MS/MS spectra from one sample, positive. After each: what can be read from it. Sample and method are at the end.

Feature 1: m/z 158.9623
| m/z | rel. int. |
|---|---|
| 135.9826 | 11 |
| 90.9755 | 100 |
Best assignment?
Reads as salt cluster ion (C2H2O4Na3+). This scan alone may not settle the call. RT 9.7 min.

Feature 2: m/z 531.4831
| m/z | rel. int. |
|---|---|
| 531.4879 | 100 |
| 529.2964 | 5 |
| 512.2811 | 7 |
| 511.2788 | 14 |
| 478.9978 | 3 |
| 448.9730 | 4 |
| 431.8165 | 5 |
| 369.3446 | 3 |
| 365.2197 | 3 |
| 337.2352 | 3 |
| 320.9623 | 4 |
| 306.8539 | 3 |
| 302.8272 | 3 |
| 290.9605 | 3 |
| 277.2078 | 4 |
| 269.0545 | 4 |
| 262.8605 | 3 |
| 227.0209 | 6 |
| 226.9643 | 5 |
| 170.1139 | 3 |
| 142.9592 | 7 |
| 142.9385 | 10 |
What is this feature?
Composition C32H64N2NaO2+; not identified further. Another ion of the same compound would help confirm this. RT 9.7 min.

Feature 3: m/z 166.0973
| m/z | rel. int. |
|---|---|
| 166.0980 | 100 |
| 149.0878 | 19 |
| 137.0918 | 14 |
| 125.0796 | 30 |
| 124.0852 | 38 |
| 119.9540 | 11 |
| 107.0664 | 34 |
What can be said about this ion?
Best ion formula, uncertain: C8H12N3O+. This scan alone may not settle the call. RT 9.8 min.

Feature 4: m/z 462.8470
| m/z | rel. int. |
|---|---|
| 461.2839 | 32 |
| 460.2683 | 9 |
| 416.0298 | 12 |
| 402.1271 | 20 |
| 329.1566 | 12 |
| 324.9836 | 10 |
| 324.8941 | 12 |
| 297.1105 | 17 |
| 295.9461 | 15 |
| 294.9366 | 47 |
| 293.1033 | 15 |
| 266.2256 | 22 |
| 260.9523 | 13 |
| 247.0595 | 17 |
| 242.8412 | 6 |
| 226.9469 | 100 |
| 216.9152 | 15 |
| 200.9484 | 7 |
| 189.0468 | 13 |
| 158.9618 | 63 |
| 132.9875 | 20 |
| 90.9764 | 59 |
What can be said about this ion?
Likely inorganic or metal-containing ion. This scan alone may not settle the call. RT 9.8 min.

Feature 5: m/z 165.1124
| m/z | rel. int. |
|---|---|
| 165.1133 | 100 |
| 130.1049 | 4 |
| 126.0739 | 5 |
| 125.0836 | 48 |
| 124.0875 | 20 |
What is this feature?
Composition C8H13N4+; not identified further. This scan alone may not settle the call. RT 9.9 min.
Fragment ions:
165.1133 C8H13N4+ precursor
125.0836 C5H9N4+ (C3H4 lost)
124.0875 C6H10N3+ (C2H3N lost)

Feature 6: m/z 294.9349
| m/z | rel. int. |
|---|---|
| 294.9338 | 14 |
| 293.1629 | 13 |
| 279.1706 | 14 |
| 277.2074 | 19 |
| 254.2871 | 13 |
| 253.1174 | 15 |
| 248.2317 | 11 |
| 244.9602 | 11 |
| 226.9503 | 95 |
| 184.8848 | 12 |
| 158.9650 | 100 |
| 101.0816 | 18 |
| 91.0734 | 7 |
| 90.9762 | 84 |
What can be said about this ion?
Likely inorganic or metal-containing ion. RT 9.9 min.

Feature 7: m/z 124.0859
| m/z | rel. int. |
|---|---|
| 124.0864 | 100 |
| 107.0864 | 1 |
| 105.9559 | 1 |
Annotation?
Best ion formula, uncertain: C6H10N3+. This scan alone may not settle the call. RT 9.9 min.

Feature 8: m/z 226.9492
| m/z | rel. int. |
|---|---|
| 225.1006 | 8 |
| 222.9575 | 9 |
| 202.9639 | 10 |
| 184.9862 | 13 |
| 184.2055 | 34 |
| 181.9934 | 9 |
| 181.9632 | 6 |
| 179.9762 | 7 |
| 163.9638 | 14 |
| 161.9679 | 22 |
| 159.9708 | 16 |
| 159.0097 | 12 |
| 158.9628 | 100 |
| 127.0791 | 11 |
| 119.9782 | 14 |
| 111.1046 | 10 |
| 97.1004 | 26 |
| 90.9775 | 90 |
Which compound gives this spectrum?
Reads as salt cluster ion (C3H3O6Na4+). This scan alone may not settle the call. RT 10.0 min.

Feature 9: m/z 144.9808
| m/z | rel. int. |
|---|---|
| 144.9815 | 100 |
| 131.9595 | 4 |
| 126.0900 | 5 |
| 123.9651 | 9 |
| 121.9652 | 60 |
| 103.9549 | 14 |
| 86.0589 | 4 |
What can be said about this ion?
Likely inorganic or metal-containing ion. RT 10.0 min.

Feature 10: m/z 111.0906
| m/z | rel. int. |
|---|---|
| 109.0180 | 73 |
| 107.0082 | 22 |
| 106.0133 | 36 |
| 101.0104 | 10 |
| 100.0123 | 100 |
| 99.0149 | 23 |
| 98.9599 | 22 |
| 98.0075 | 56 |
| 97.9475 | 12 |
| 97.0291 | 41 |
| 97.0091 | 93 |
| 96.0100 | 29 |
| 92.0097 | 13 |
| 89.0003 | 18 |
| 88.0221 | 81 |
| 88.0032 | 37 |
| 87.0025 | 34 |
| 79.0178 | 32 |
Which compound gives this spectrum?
Best ion formula, uncertain: C6H11N2+. Some main peaks are unassigned, so the spectrum may be mixed. RT 10.0 min.

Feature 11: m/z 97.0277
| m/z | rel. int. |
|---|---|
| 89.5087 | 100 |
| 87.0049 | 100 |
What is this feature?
Best ion formula, uncertain: C5H5O2+. This scan alone may not settle the call. RT 10.0 min.

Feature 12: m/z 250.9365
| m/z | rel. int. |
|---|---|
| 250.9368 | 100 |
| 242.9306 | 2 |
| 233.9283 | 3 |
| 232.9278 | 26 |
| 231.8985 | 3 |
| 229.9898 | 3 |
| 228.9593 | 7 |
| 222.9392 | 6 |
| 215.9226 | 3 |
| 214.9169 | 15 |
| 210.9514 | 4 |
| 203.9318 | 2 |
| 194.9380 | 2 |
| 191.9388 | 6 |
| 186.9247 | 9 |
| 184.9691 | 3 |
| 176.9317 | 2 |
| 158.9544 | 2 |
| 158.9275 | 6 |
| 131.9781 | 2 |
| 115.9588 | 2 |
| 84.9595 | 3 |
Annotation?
Best ion formula, uncertain: C4H5NaO7PS+. This scan alone may not settle the call. RT 10.0 min.
Fragment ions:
250.9368 C4H5NaO7PS+ precursor
232.9278 C4H3NaO6PS+ (H2O lost)
186.9247 C3HNaO4PS+ (CH2O2 + H2O lost)
158.9275 C2HNaO3PS+ (C2H4O4 lost)

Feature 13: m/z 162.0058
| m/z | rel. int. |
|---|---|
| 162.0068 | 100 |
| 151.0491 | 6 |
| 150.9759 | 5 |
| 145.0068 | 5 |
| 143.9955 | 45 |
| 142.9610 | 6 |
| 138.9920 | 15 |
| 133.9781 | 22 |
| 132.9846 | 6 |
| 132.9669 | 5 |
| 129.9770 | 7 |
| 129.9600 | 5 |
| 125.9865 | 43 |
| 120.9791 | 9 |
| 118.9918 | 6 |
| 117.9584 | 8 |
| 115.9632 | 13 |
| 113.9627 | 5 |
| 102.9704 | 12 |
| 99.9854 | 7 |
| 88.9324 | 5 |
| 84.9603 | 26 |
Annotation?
Likely inorganic or metal-containing ion. This scan alone may not settle the call. RT 10.0 min.

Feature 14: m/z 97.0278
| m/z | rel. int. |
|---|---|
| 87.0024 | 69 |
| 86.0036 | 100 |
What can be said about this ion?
Best ion formula, uncertain: C5H5O2+. This scan alone may not settle the call. RT 10.0 min.

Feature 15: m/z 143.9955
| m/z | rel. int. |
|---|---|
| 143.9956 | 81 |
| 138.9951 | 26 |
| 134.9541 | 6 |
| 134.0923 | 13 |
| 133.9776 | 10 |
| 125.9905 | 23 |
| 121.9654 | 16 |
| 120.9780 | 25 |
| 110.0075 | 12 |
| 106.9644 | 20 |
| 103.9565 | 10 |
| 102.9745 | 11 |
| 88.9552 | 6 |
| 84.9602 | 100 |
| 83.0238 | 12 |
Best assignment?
Likely inorganic or metal-containing ion. RT 10.0 min.

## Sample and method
Sample origin: Homo sapiens
Instrument: maXis
Preparation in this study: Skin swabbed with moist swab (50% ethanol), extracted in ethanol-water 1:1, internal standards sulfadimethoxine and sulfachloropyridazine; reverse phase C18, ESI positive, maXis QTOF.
Method: C18 reverse phase, ESI positive, maXis
Material: facial skin swab
Extract: ethanol-water 1:1
Clinical group: healthy
Dataset: Shiseido skin samples
Keywords: skin, beauty products
Repository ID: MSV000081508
